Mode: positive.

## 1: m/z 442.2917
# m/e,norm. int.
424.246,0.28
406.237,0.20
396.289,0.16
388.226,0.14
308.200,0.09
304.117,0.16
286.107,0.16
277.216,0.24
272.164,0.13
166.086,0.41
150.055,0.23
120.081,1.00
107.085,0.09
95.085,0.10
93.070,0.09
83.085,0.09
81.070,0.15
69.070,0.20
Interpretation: Formula candidates: C20H45NO7P+ 0.11. By mass alone: 166.086 C9H12NO2+, 120.081 C8H10N+, 107.085 C8H11+, 95.085 C7H11+, 93.070 C7H9+, 83.085 C6H11+, 81.070 C6H9+, 69.070 C5H9+. It comes off at 421 s.

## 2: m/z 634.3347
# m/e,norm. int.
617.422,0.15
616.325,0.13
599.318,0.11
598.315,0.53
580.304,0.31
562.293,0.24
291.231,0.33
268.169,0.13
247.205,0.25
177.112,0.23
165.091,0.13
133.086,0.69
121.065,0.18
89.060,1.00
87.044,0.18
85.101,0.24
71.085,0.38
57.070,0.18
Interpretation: Formula candidates: C37H48NO8+ 0.37. Precursor loses H2O to 616.325, 2 H2O to 598.315, 3 H2O to 580.304. By mass alone: 165.091 C10H13O2+, 133.086 C6H13O3+, 121.065 C8H9O+, 89.060 C4H9O2+, 87.044 C4H7O2+, 85.101 C6H13+, 71.085 C5H11+, 57.070 C4H9+. It comes off at 424 s.

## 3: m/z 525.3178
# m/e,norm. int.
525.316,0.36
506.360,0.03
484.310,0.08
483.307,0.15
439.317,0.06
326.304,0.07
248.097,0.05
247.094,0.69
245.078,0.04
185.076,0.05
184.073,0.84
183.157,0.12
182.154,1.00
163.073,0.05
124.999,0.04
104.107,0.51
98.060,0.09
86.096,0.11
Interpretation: Precursor loses C2H2O to 483.307. By mass alone: 104.107 C5H14NO+, 98.060 C5H8NO+, 86.096 C5H12N+. It comes off at 426 s.

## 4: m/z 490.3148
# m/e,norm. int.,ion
471.330,0.14,
454.321,0.17,
453.318,0.34,
449.131,0.23,
393.069,0.26,
320.221,0.17,C19H30NO3+ (C9H14O3 lost)
294.206,0.54,C17H28NO3+ (C11H16O3 lost)
279.231,1.00,C18H31O2+
209.153,0.13,C13H21O2+
173.132,0.18,C13H17+
137.132,0.30,C10H17+
123.117,0.27,C9H15+
109.101,0.34,C8H13+
95.085,0.92,C7H11+
83.085,0.16,C6H11+
81.070,0.93,C6H9+
69.070,0.19,C5H9+
67.054,0.61,C5H7+
Interpretation: Best ion formula, uncertain: C28H44NO6+. Another ion of the same compound would help confirm this. (p = 0.64). It comes off at 439 s.

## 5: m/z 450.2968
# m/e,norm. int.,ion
450.298,1.00,precursor
410.192,0.03,
409.314,0.02,
394.068,0.01,
368.352,0.03,
324.242,0.02,C21H33NaO+•
311.294,0.04,
188.068,0.09,C9H11NNaO2+
150.065,0.03,
149.057,0.02,C7H10NaO2+
148.049,0.01,
123.117,0.03,C9H15+
102.091,0.02,C5H12NO+
95.085,0.01,C7H11+
83.085,0.01,C6H11+
81.070,0.03,C6H9+
69.070,0.02,C5H9+
67.054,0.01,C5H7+
Interpretation: Tentatively the lipid FA 18:2 amide of phenylalanine (C27H41NO3, [M+Na]+). Another ion of the same compound would help confirm this. (p = 0.56). It comes off at 484 s.

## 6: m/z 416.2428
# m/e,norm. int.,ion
398.269,0.16,
312.170,0.10,
272.209,0.28,
271.205,1.00,C19H27O+ (C5H7NO4 lost)
254.198,0.15,
253.195,0.55,C19H25+ (C5H9NO5 lost)
200.091,0.17,C9H14NO4+
188.055,0.10,C7H10NO5+
159.117,0.15,C12H15+
157.101,0.20,C12H13+
147.117,0.13,C11H15+
121.101,0.15,
119.085,0.16,C9H11+
109.101,0.11,C8H13+
107.085,0.10,C8H11+
97.065,0.10,C6H9O+
69.070,0.19,C5H9+
58.065,0.25,C3H8N+
Interpretation: Ion C24H34NO5+, likely [M+H]+ of C24H33NO5; structure open. (p = 0.90). It comes off at 500 s.

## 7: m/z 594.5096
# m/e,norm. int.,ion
576.496,0.20,C36H66NO4+ (H2O lost)
340.284,0.81,C20H38NO3+
338.268,0.17,C20H36NO3+
322.273,0.22,C20H36NO2+
298.274,0.22,C18H36NO2+
282.279,0.19,C18H36NO+
280.263,0.18,C18H34NO+
262.253,0.12,C18H32N+
184.169,0.67,C11H22NO+
184.073,0.20,C9H12O4+•
121.101,0.14,
109.101,0.19,C8H13+
95.085,0.32,C7H11+
83.085,0.15,C6H11+
81.070,0.35,C6H9+
69.070,0.17,C5H9+
67.054,0.22,C5H7+
60.045,1.00,C2H6NO+
Interpretation: Tentatively the lipid Cer 36:3;O4 (C36H67NO5, [M+H]+). (p = 0.50). It comes off at 509 s.

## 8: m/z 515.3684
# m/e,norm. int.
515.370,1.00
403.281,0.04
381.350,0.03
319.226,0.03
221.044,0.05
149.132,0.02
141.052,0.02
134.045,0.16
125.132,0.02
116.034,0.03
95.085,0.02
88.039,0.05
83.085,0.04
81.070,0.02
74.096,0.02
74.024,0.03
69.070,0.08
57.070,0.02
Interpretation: By mass alone: 149.132 C11H17+, 125.132 C9H17+, 116.034 C4H6NO3+, 95.085 C7H11+, 88.039 C3H6NO2+, 83.085 C6H11+, 81.070 C6H9+, 74.096 C4H12N+, 74.024 C2H4NO2+, 69.070 C5H9+, 57.070 C4H9+. It comes off at 514 s.

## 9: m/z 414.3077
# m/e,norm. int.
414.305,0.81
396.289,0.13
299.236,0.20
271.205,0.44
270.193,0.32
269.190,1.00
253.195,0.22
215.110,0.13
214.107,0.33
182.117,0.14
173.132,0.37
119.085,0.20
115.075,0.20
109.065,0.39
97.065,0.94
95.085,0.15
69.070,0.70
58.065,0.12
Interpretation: By mass alone: 173.132 C13H17+, 119.085 C9H11+, 115.075 C6H11O2+, 109.065 C7H9O+, 97.065 C6H9O+, 95.085 C7H11+, 69.070 C5H9+, 58.065 C3H8N+. It comes off at 515 s.

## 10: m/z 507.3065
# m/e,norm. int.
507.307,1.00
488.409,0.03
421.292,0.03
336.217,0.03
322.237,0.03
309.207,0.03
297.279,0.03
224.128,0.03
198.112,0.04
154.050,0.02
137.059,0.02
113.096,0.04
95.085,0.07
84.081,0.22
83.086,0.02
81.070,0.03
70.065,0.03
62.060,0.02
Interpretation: By mass alone: 154.050 C7H8NO3+, 113.096 C7H13O+, 95.085 C7H11+, 84.081 C5H10N+, 83.086 C6H11+, 81.070 C6H9+, 70.065 C4H8N+, 62.060 C2H8NO+. It comes off at 526 s.

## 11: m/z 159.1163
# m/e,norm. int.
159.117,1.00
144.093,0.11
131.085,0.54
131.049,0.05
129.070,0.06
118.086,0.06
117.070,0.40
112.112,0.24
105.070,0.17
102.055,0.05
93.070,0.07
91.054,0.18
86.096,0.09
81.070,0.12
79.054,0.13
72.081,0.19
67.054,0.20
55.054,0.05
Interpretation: Precursor loses C2H4 to 131.085, C3H6 to 117.070, C5H8 to 91.054, C6H6 to 81.070. By mass alone: 131.085 C10H11+, 129.070 C10H9+, 117.070 C9H9+, 105.070 C8H9+, 93.070 C7H9+, 91.054 C7H7+, 81.070 C6H9+, 79.054 C6H7+, 67.054 C5H7+, 55.054 C4H7+. It comes off at 534 s.

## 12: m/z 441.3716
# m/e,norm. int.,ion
441.374,0.65,precursor
423.362,0.43,C30H47O+ (H2O lost)
400.247,0.51,
382.237,0.27,
201.163,1.00,C15H21+
196.096,0.46,
159.117,0.50,C12H15+
145.101,0.25,C11H13+
133.101,0.26,C10H13+
131.085,0.37,C10H11+
123.117,0.30,C9H15+
117.070,0.26,C9H9+
109.101,0.41,C8H13+
107.085,0.29,C8H11+
105.070,0.32,C8H9+
95.085,0.48,C7H11+
81.070,0.50,C6H9+
69.070,0.35,C5H9+
Interpretation: Ion C30H49O2+, likely [M+H]+ of C30H48O2; structure open. (p = 0.78). It comes off at 539 s.

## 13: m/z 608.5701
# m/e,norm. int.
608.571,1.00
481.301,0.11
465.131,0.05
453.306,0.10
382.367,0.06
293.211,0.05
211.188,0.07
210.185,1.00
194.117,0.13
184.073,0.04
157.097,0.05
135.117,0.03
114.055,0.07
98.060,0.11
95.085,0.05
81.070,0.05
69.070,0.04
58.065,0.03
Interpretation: Formula candidates: C37H74N3O3+ 0.40. By mass alone: 157.097 C7H13N2O2+, 114.055 C5H8NO2+, 98.060 C5H8NO+, 95.085 C7H11+, 81.070 C6H9+. It comes off at 555 s.

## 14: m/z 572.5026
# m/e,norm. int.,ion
554.483,0.07,
294.279,0.08,C19H36NO+
277.273,0.09,
276.268,1.00,C19H34N+
259.242,0.08,C19H31+
147.117,0.06,C11H15+
133.101,0.06,C10H13+
121.101,0.06,
119.085,0.07,C9H11+
109.101,0.07,C8H13+
105.070,0.06,C8H9+
96.081,0.08,C6H10N+
95.085,0.12,C7H11+
93.070,0.06,C7H9+
81.070,0.11,C6H9+
79.054,0.07,C6H7+
69.070,0.08,C5H9+
67.054,0.07,C5H7+
Interpretation: Best ion formula, uncertain: C37H66NO3+. (p = 0.78). It comes off at 598 s.

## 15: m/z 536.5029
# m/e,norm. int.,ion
518.492,0.09,C34H64NO2+ (H2O lost)
500.481,0.04,
280.263,0.14,C18H34NO+
263.256,0.10,
262.252,1.00,C18H32N+
256.263,0.03,
250.253,0.07,C17H32N+
121.101,0.02,
119.085,0.02,
95.085,0.04,
94.065,0.07,C6H8N+
93.070,0.03,
81.070,0.03,
67.054,0.03,
Interpretation: Tentatively the lipid Cer 34:2;O2 (C34H65NO3, [M+H]+). (p = 0.52). It comes off at 626 s.

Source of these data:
Species: Alternaria
Acquired on: Q Exactive
Preparation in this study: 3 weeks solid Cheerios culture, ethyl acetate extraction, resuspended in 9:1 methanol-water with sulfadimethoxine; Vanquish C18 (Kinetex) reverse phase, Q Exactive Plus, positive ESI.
Extract: ethyl acetate
Material: fungal culture extract
Method: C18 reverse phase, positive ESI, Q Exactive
Time: 3 weeks
Study: Chemical and Genetic Fungal Diversity
Accession: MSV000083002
